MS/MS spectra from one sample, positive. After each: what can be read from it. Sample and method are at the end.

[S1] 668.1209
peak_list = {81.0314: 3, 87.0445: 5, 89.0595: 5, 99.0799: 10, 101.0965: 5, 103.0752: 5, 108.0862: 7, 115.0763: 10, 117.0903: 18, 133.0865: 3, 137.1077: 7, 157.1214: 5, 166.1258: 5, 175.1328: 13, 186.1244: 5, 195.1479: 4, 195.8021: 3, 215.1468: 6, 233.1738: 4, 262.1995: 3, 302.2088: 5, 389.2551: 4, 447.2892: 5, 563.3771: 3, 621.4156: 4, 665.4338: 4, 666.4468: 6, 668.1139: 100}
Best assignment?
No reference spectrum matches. No confident formula. Small ions: 137.1077 C8H13N2+, 103.0752 C5H11O2+, 101.0965 C6H13O+, 89.0595 C4H9O2+, 87.0445 C4H7O2+. Observed at 526 s.

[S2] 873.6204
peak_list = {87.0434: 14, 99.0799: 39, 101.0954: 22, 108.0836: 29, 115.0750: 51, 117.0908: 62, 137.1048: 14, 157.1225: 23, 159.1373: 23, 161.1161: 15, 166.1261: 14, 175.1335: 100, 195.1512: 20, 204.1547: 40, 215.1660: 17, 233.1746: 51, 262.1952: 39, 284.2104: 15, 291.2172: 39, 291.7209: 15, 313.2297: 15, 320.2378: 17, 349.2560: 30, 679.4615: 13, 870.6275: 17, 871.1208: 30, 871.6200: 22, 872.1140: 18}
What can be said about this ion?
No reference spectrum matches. No confident formula. Small ions: 157.1225 C9H17O2+, 117.0908 C6H13O2+, 115.0750 C6H11O2+, 87.0434 C4H7O2+. Observed at 526 s.

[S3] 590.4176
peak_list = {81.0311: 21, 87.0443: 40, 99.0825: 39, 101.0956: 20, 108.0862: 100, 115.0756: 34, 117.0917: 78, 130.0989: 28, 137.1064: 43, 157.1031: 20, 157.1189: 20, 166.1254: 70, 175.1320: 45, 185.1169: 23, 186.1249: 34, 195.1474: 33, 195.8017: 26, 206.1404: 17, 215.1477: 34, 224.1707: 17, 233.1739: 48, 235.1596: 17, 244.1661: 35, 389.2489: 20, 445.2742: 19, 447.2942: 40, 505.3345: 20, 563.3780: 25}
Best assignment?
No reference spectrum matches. No confident formula. Small ions: 137.1064 C8H13N2+, 115.0756 C6H11O2+, 87.0443 C4H7O2+. Observed at 526 s.

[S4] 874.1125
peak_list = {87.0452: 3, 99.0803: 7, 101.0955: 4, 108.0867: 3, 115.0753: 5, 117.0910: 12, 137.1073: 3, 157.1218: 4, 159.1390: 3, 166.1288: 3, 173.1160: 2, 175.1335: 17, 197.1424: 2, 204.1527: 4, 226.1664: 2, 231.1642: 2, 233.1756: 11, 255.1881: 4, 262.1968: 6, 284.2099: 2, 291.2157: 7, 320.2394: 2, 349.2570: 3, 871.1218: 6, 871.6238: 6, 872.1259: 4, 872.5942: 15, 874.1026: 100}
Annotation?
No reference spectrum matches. No confident formula. Small ions: 137.1073 C8H13N2+, 117.0910 C6H13O2+, 115.0753 C6H11O2+, 99.0803 C6H11O+. Observed at 526 s.

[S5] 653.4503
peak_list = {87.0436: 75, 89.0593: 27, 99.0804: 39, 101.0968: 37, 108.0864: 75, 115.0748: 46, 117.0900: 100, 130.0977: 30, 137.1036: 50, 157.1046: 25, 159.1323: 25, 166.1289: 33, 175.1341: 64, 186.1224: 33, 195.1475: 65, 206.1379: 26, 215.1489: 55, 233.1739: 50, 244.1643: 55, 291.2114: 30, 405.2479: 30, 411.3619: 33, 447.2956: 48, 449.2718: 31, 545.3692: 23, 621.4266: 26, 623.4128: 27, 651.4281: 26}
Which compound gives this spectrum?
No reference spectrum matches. No confident formula. Small ions: 99.0804 C6H11O+, 89.0593 C4H9O2+, 87.0436 C4H7O2+. Observed at 527 s.

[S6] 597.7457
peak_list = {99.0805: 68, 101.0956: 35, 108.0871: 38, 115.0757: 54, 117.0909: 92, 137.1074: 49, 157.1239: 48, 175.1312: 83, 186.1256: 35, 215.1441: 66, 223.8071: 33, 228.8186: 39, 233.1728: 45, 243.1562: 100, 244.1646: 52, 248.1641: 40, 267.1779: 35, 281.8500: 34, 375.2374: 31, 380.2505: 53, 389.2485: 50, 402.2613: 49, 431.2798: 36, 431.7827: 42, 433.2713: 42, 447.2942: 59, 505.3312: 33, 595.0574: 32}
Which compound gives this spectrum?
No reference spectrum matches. No confident formula. Small ions: 137.1074 C8H13N2+, 117.0909 C6H13O2+, 115.0757 C6H11O2+, 99.0805 C6H11O+. Observed at 526 s.

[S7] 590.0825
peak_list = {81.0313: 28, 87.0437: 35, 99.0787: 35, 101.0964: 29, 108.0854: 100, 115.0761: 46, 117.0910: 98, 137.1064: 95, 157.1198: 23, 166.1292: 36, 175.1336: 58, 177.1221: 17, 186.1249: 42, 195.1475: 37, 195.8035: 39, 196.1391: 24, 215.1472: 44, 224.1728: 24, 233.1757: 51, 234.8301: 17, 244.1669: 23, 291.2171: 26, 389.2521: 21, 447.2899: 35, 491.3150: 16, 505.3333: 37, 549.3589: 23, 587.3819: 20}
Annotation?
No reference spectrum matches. No confident formula. Small ions: 137.1064 C8H13N2+, 117.0910 C6H13O2+, 101.0964 C6H13O+, 87.0437 C4H7O2+. Observed at 527 s.

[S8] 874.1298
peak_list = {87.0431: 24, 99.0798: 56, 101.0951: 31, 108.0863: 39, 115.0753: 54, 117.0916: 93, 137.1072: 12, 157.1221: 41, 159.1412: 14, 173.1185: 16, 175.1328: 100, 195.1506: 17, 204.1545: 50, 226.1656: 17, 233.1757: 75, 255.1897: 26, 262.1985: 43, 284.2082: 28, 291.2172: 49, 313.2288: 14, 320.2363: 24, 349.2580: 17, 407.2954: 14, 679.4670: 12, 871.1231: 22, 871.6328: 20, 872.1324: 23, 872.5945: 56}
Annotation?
Tentatively Acetoacetyl-CoA, CC(=O)CC(=O)SCCNC(=O)CCNC(=O)C(O)C(C)(C)COP(=O)(O)OP(=O)(O)OCC1OC(n2cnc3c(N)ncnc32)C(O)C1OP(=O)(O)O or a related isomer (C25H40N7O18P3S, [M+Na]+). This scan alone may not settle the call. Confidence 0.52. Observed at 525 s.
Ranked candidates for C25H40N7O18P3S [M+Na]+: Acetoacetyl-CoA, CC(=O)CC(=O)SCCNC(=O)CCNC(=O)C(O)C(C)(C)COP(=O)(O)OP(=O)(O)OCC1OC(n2cnc3c(N)ncnc32)C(O)C1OP(=O)(O)O (27%); other (73%)
Assigned peaks: 233.1757 C13H21N4+; 226.1656 C10H20N5O+; 175.1328 C9H19O3+; 157.1221 C9H17O2+; 137.1072 C8H13N2+; 117.0916 C6H13O2+; 115.0753 C6H11O2+; 101.0951 C6H13O+; 99.0798 C6H11O+; 87.0431 C4H7O2+
